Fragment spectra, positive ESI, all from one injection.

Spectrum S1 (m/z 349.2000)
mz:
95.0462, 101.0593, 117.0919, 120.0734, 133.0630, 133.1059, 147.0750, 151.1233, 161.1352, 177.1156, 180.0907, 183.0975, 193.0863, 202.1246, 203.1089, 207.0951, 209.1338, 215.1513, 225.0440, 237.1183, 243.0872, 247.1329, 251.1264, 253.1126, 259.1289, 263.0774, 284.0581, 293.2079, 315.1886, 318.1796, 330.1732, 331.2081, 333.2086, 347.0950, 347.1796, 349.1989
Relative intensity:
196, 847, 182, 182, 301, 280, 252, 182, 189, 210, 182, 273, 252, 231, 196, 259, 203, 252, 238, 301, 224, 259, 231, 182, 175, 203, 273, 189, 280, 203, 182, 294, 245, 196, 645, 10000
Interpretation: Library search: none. Formula: undetermined. Fragments with one fitting formula: 151.1233 C9H15N2+, 101.0593 C5H9O2+. Retention 233 s.

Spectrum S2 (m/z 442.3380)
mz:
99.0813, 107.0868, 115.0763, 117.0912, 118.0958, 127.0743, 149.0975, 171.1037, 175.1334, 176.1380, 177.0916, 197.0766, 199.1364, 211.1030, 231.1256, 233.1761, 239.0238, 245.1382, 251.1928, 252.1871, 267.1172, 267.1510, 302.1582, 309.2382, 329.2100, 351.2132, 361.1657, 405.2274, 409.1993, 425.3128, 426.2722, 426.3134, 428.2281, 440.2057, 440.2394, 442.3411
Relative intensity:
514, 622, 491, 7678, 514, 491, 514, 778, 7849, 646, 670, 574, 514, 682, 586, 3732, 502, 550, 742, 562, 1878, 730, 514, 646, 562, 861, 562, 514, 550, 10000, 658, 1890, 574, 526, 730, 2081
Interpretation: Tentative composition C21H48NO8+. This scan alone may not settle the call. Retention 233 s.

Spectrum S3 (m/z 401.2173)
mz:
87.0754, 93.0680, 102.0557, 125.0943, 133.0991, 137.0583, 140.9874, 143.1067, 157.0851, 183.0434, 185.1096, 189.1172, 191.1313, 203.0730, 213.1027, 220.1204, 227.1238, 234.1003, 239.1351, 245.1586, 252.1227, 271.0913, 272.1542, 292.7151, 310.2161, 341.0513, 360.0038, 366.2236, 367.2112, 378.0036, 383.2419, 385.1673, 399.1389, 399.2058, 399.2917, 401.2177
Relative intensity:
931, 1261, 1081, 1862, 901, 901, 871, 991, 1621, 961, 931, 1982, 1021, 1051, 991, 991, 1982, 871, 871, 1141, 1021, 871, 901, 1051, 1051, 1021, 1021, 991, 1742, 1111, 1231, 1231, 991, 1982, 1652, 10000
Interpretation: Tentative composition C20H33O8+. This scan alone may not settle the call. Some main peaks are unassigned, so the spectrum may be mixed. Retention 234 s.

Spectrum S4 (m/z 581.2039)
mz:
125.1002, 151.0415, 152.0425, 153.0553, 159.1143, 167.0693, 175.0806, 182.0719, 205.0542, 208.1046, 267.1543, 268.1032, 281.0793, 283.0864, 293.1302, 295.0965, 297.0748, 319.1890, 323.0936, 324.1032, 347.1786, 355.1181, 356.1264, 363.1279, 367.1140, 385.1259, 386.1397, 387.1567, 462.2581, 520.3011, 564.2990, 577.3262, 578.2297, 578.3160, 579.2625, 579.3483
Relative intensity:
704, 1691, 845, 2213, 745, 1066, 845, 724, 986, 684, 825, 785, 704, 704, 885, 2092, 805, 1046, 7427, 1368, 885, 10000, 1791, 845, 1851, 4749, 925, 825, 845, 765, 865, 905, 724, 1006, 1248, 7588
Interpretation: Tentative composition C27H32F3N4O5S+. Confidence 0.59. Retention 234 s.
Fragment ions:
- 167.0693 C7H13F2S+

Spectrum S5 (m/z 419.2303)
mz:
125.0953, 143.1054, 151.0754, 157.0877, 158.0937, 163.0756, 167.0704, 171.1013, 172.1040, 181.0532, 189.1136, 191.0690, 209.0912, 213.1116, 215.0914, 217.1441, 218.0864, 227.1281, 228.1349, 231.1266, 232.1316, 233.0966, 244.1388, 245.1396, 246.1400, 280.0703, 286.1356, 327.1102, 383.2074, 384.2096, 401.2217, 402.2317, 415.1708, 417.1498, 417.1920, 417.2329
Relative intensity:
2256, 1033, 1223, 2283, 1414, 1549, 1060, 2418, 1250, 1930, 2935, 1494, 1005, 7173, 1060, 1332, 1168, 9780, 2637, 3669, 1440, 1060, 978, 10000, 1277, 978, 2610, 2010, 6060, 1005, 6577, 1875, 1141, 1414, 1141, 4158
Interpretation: Tentative composition C21H31N4O5+. This scan alone may not settle the call. Confidence 0.79. Retention 234 s.
Fragment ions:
- 125.0953 C8H13O+
- 151.0754 C9H11O2+
- 157.0877 C11H11N+•
- 163.0756 C10H11O2+
- 167.0704 C9H11O3+
- 171.1013 C9H15O3+
- 181.0532 C12H7NO+•
- 189.1136 C10H13N4+
- 191.0690 C9H9N3O2+•
- 209.0912 C10H13N2O3+
- 213.1116 C11H17O4+
- 215.0914 C10H15O5+
- 227.1281 C12H19O4+ loss of C9H12N4O
- 228.1349 C10H18N3O3+ loss of C11H13NO2
- 245.1396 C13H17N4O+ loss of C8H14O4
- 383.2074 C21H27N4O3+ loss of 2 H2O

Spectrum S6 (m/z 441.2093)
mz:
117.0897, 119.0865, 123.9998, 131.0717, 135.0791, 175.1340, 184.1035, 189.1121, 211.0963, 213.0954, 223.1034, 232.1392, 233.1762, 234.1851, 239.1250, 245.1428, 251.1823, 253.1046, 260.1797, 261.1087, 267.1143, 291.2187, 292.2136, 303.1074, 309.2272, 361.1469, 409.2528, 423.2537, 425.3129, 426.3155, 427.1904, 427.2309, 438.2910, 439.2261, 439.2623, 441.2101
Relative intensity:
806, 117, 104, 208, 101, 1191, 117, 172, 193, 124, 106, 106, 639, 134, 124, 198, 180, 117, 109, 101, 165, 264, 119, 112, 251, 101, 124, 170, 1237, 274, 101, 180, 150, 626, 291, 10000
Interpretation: Tentative composition C20H34NaO9+. Another ion of the same compound would help confirm this. Retention 234 s.

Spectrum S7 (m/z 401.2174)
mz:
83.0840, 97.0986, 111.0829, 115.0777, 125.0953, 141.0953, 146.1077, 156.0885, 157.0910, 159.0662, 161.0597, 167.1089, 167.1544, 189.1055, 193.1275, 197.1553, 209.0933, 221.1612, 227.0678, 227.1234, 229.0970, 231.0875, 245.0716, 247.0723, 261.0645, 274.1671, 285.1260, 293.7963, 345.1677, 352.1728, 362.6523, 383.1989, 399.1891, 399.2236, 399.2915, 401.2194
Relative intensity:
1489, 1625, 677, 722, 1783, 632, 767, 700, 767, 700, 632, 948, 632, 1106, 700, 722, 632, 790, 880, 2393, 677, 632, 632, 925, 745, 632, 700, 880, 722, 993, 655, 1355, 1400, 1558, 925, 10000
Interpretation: Tentative composition C20H33O8+. This scan alone may not settle the call. Retention 234 s.

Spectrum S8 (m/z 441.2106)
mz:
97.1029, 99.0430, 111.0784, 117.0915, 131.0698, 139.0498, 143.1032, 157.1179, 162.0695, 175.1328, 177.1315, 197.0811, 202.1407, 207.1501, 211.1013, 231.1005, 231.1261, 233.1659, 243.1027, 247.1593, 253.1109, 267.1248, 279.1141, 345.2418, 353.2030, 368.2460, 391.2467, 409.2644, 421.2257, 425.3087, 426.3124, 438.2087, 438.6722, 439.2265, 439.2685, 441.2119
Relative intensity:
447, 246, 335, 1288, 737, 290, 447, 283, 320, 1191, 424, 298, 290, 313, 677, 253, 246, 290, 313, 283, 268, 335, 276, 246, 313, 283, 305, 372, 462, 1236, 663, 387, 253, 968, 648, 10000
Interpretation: Tentative composition C20H34NaO9+. Another ion of the same compound would help confirm this. Retention 235 s.
